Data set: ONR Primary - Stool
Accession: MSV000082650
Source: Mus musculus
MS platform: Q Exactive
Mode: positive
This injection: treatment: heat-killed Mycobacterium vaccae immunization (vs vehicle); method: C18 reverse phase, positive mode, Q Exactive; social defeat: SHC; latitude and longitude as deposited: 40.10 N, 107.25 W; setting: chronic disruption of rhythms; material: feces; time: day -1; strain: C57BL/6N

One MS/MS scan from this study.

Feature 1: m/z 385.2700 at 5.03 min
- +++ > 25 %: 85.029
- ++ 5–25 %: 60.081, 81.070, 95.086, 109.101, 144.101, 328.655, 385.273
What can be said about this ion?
Ion formula probably C20H37N2O5+. Likely class: Fatty Acyls. Confidence 0.50.
Peak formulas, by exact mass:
385.273 C20H37N2O5+ precursor
144.101 C7H14NO2+
109.101 C8H13+
95.086 C7H11+
85.029 C4H5O2+
81.070 C6H9+
60.081 C3H10N+
